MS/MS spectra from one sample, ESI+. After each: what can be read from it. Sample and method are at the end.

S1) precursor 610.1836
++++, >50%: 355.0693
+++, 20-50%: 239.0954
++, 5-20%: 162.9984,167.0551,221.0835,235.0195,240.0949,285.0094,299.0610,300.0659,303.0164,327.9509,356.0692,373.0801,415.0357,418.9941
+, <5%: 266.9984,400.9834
Likely siloxane background ion. This scan alone may not settle the call. Eluted at 792 s.

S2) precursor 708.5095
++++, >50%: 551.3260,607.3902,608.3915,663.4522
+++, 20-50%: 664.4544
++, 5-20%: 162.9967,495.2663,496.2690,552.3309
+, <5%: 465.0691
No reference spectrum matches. Tentative formulas, best first: C46H66N3O3+ (score 0.09, explains 72%). Mass differences fit C2H7N to 663.4522. Eluted at 805 s.

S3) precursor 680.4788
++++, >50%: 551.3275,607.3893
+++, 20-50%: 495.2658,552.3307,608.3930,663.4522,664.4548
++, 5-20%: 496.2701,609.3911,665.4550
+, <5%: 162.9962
Likely Tris(2,4-di-tert-butylphenyl)phosphate, CC(C)(C)c1ccc(OP(=O)(Oc2ccc(C(C)(C)C)cc2C(C)(C)C)Oc2ccc(C(C)(C)C)cc2C(C)(C)C)c(C(C)(C)C)c1 (C42H63O4P, [M+NH4]+). Class: Organic phosphoric acids and derivatives. Eluted at 807 s.
Annotated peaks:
  495.2658 C30H40O4P+
  551.3275 C34H48O4P+
  607.3893 C38H56O4P+ (loss of C4H11N)
  663.4522 C42H64O4P+ (loss of NH3)
Chance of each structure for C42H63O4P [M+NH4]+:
  Tris(2,4-di-tert-butylphenyl)phosphate, CC(C)(C)c1ccc(OP(=O)(Oc2ccc(C(C)(C)C)cc2C(C)(C)C)Oc2ccc(C(C)(C)C)cc2C(C)(C)C)c(C(C)(C)C)c1: 0.80
  not listed: 0.20

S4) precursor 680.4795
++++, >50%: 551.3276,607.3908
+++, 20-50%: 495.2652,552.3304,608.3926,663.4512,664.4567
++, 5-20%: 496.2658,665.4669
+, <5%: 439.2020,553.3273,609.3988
Likely Tris(2,4-di-tert-butylphenyl)phosphate, CC(C)(C)c1ccc(OP(=O)(Oc2ccc(C(C)(C)C)cc2C(C)(C)C)Oc2ccc(C(C)(C)C)cc2C(C)(C)C)c(C(C)(C)C)c1 (C42H63O4P, [M+NH4]+). Class: Organic phosphoric acids and derivatives. Eluted at 807 s.
Annotated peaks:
  495.2652 C30H40O4P+
  551.3276 C34H48O4P+
  607.3908 C38H56O4P+ (loss of C4H11N)
  663.4512 C42H64O4P+ (loss of NH3)
Chance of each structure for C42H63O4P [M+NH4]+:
  Tris(2,4-di-tert-butylphenyl)phosphate, CC(C)(C)c1ccc(OP(=O)(Oc2ccc(C(C)(C)C)cc2C(C)(C)C)Oc2ccc(C(C)(C)C)cc2C(C)(C)C)c(C(C)(C)C)c1: 0.80
  not listed: 0.20

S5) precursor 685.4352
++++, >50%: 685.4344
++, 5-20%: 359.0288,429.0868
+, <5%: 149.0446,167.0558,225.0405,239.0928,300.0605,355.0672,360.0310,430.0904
Likely siloxane background ion. Eluted at 810 s.

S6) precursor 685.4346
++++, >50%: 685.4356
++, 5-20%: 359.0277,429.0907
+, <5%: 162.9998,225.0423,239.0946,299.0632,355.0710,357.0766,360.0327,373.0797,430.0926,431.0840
Likely siloxane background ion. This scan alone may not settle the call. Eluted at 811 s.

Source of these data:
Mass spectrometer: maXis
Method: positive mode, MS2, maXis
Run type: pooled QC
Study: DOM LCMS Interlab Ring Trial - Lab 10
